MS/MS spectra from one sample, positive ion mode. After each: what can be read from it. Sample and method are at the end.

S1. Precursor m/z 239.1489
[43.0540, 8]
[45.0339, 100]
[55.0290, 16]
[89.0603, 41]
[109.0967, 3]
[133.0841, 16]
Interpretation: [M+H]+ of C10H22O6; probably pentaethylene glycol, OCCOCCOCCOCCOCCO or a near isomer. Likely class: Organooxygen compounds. Retention time: 447 s.
Annotated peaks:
  43.0540: C3H7+
  45.0339: C2H5O+
  89.0603: C4H9O2+
Possible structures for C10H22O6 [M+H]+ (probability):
  pentaethylene glycol, OCCOCCOCCOCCOCCO (33%)
  other (67%)

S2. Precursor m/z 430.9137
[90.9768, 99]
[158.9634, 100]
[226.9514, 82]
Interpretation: Reads as salt cluster ion (C6H6O12Na7+). Retention time: 525 s.

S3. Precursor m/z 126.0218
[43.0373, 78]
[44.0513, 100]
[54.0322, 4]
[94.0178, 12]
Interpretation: Best ion formula, uncertain: C2H8NO3S+. Some main peaks are unassigned, so the spectrum may be mixed. Retention time: 576 s.

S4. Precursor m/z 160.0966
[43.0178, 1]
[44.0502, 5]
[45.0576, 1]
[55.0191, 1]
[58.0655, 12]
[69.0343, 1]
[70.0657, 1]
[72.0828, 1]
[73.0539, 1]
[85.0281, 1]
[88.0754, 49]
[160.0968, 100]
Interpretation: Tentatively Betonicine, C[N+]1(C)CC(O)CC1C(=O)[O-] or a related isomer (C7H13NO3, [M+H]+). Retention time: 534 s.
Annotated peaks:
  44.0502: C2H6N+
  58.0655: C3H8N+
  88.0754: C4H10NO+
  160.0968: C7H14NO3+ (precursor)
Possible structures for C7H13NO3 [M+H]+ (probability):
  Betonicine, C[N+]1(C)CC(O)CC1C(=O)[O-] (44%)
  other (56%)

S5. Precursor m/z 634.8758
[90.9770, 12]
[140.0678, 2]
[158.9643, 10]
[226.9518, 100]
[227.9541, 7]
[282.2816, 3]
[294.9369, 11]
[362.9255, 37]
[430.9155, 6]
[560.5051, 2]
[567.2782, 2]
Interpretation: Likely inorganic or metal-containing ion. Retention time: 532 s.

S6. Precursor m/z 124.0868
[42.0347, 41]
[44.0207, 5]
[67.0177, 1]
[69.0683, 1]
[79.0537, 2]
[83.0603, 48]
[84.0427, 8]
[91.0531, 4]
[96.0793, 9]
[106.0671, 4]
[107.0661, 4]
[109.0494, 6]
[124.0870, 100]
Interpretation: Composition C6H10N3+; not identified further. A better scan would help confirm this. Retention time: 582 s.
Annotated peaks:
  42.0347: C2H4N+
  83.0603: C4H7N2+
  124.0870: C6H10N3+ (precursor)

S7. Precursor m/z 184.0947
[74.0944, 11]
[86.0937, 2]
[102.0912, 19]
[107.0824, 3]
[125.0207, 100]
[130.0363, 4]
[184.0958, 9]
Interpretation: Likely Carnitine, C[N+](C)(C)CC(O)CC(=O)O (C7H15NO3, [M+Na]+). Retention time: 570 s.
Annotated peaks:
  102.0912: C5H12NO+
  125.0207: C4H6NaO3+
  184.0958: C7H15NNaO3+ (precursor)
Possible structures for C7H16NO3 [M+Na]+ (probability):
  Carnitine, C[N+](C)(C)CC(O)CC(=O)O (72%)
  other (28%)

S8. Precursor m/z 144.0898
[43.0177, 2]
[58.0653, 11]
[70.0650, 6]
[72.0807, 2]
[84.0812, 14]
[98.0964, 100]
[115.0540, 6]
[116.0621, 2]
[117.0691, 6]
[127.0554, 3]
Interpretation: Fragments with one fitting formula: 98.0964 C6H12N+, 84.0812 C5H10N+, 70.0650 C4H8N+. Retention time: 496 s.

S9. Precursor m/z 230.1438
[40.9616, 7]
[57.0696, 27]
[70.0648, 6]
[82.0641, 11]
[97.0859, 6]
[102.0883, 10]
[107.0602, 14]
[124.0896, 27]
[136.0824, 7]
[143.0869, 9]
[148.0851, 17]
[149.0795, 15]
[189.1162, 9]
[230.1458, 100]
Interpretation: Unknown. Retention time: 517 s.

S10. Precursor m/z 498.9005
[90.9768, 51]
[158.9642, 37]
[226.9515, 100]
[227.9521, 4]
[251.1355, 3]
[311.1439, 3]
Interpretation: Reads as salt cluster ion (C7H3O10F6Na6+). Retention time: 531 s.

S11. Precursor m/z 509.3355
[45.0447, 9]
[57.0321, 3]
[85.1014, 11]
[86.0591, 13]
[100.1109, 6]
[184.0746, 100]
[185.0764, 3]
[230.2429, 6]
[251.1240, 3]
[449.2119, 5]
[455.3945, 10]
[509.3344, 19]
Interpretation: Likely formula C24H49N2O7P ([M+H]+, ion C24H50N2O7P+). Retention time: 506 s.

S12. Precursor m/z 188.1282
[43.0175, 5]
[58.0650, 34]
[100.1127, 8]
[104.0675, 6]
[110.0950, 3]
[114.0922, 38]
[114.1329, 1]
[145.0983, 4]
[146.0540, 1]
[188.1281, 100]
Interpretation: Likely formula C9H17NO3 ([M+H]+, ion C9H18NO3+). Retention time: 515 s.
Annotated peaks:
  43.0175: C2H3O+
  58.0650: C3H8N+
  100.1127: C6H14N+
  114.0922: C6H12NO+
  188.1281: C9H18NO3+ (precursor)
Possible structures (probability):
  (4,4-dimethylmorpholin-4-ium-2-yl) propanoate, CCC(=O)OC1C[N+](C)(C)CCO1 as [M]+ (11%)
  ethyl 2-(cyclopropylamino)-3-methoxypropanoate, CCOC(=O)C(COC)NC1CC1 as [M+H]+ (3%)
  other (86%)

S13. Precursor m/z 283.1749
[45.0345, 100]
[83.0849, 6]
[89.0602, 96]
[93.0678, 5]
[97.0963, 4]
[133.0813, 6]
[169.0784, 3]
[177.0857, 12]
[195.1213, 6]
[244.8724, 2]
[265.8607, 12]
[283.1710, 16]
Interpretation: Fragments with one fitting formula: 89.0602 C4H9O2+, 83.0849 C6H11+. Often a marker: 89.0602 (polyethylene glycol unit); isomers are possible. Retention time: 517 s.

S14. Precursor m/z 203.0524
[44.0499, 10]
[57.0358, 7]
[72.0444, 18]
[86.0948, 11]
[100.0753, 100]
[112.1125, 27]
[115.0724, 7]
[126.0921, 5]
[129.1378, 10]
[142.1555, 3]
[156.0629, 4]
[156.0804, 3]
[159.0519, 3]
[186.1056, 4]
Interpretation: Fragments with one fitting formula: 72.0444 C3H6NO+, 44.0499 C2H6N+. Retention time: 566 s.

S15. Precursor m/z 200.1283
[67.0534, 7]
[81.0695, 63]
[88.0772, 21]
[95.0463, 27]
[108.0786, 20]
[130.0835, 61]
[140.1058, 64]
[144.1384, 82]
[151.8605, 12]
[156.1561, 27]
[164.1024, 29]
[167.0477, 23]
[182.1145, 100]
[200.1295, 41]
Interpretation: Composition C10H18NO3+; not identified further. Retention time: 449 s.

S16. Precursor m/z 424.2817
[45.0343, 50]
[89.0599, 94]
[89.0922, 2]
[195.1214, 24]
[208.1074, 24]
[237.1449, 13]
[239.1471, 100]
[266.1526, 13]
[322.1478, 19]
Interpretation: Fragments with one fitting formula: 89.0599 C4H9O2+, 45.0343 C2H5O+. Often a marker: 89.0599 (polyethylene glycol unit); isomers are possible. Retention time: 442 s.

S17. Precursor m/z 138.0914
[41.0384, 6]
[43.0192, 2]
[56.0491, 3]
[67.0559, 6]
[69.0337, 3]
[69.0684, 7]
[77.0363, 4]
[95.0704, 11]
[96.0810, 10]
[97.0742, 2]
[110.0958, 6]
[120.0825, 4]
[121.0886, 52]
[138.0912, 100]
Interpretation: Likely formula C8H11NO ([M+H]+, ion C8H12NO+). Retention time: 443 s.
Annotated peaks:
  41.0384: C3H5+
  56.0491: C3H6N+
  69.0337: C4H5O+
  96.0810: C6H10N+
  110.0958: C7H12N+
  121.0886: C8H11N+•
  138.0912: C8H12NO+ (precursor)
Possible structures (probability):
  2,4,6-Trimethylpyridine 1-oxide, Cc1cc(C)[n+]([O-])c(C)c1 as [M+H]+ (13%)
  1-hydroxy-2,4,5-trimethylpyridin-1-ium, Cc1cc(C)[n+](O)cc1C as [M]+ (13%)
  1-hydroxy-2,3,6-trimethylpyridin-1-ium, Cc1ccc(C)[n+](O)c1C as [M]+ (9%)
  1-hydroxy-2,3,4-trimethylpyridin-1-ium, Cc1cc[n+](O)c(C)c1C as [M]+ (7%)
  2,3,5-trimethyl-1-oxidopyridin-1-ium, Cc1cc(C)c(C)[n+]([O-])c1 as [M+H]+ (4%)
  other (54%)

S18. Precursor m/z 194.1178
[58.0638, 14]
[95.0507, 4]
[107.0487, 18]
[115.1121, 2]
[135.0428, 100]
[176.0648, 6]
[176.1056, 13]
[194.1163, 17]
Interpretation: Composition C11H16NO2+; not identified further. A better scan would help confirm this. Retention time: 548 s.

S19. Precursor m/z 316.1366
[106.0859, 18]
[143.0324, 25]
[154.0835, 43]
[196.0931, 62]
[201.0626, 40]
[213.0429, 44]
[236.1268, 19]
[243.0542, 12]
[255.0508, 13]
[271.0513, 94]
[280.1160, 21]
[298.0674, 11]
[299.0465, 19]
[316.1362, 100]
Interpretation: Best ion formula, uncertain: C12H23NNaO7+. Retention time: 585 s.

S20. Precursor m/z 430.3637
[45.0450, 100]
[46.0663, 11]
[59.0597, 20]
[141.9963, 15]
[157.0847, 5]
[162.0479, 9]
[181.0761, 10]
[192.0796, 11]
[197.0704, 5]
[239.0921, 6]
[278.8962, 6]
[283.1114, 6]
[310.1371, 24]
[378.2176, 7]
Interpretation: Formula candidates: C23H48N3O4+ (score 0.18, explains 42%). Fragments with one fitting formula: 59.0597 C2H7N2+. Retention time: 562 s.

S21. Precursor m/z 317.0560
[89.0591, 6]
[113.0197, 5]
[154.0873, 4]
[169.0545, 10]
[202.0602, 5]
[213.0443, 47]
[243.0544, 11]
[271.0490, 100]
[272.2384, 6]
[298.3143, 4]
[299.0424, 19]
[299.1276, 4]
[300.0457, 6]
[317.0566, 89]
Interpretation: Formula candidates: C9H19O8P2+ (score 0.18, explains 61%). Precursor loses C2H2O3 to 243.0544. Fragments with one fitting formula: 89.0591 C4H9O2+. Retention time: 583 s.

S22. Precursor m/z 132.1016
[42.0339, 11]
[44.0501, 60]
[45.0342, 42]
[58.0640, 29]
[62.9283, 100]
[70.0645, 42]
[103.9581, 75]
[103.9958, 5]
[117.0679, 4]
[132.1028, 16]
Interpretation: Composition C6H14NO2+; not identified further. Retention time: 593 s.

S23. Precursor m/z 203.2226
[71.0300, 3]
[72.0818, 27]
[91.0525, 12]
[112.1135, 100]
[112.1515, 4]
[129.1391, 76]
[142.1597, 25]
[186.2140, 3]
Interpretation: Best ion formula, uncertain: C10H27N4+. This spectrum alone may not be enough to confirm it. Retention time: 450 s.

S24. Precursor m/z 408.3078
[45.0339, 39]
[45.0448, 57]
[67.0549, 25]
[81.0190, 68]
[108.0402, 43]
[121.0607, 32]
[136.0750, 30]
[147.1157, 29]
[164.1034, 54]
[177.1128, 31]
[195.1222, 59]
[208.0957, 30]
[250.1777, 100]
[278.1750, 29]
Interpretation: Fragments with one fitting formula: 67.0549 C5H7+, 45.0339 C2H5O+. Retention time: 556 s.

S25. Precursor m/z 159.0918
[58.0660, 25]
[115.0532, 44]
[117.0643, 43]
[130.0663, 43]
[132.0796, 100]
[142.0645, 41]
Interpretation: Best ion formula, uncertain: C10H11N2+. This spectrum alone may not be enough to confirm it. Retention time: 498 s.

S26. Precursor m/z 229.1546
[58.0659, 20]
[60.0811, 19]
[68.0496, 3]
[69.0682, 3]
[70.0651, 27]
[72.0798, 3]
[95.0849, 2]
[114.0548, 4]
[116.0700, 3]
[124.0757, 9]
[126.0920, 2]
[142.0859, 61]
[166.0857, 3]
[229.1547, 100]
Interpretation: Tentatively Tmap, CC(C(=O)N1CCCC1C(=O)[O-])[N+](C)(C)C (C11H21N2O3, [M]+). Retention time: 547 s.
Annotated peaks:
  58.0659: C3H8N+
  60.0811: C3H10N+
  68.0496: C4H6N+
  70.0651: C4H8N+
  72.0798: C4H10N+
  114.0548: C5H8NO2+
  116.0700: C5H10NO2+
  124.0757: C7H10NO+
  126.0920: C7H12NO+
  142.0859: C7H12NO2+
  166.0857: C9H12NO2+
  229.1547: C11H21N2O3+ (precursor)
Possible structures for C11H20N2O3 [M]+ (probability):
  Tmap, CC(C(=O)N1CCCC1C(=O)[O-])[N+](C)(C)C (70%)
  other (30%)

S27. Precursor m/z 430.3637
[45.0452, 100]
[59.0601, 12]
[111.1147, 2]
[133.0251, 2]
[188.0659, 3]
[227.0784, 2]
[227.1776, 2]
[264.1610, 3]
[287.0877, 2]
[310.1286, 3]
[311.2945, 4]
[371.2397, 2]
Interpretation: Formula candidates: C23H48N3O4+ (score 0.63, explains 57%). The first would be C23H47N3O4 as [M+H]+. Fragments with one fitting formula: 59.0601 C2H7N2+. Retention time: 492 s.

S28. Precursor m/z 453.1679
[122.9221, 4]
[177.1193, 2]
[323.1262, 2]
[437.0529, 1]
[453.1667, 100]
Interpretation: Best ion formula, uncertain: C24H30KO6+. Retention time: 437 s.

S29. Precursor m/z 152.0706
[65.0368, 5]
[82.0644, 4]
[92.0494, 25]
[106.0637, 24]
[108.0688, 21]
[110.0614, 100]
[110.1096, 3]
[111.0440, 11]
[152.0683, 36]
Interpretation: Best ion formula, uncertain: C8H10NO2+. This spectrum alone may not be enough to confirm it. Retention time: 586 s.

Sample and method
Source: Homo sapiens
Instrument: 6545 Q-TOF LC/MS
Sample metadata: dose: 2 uL injection
Title: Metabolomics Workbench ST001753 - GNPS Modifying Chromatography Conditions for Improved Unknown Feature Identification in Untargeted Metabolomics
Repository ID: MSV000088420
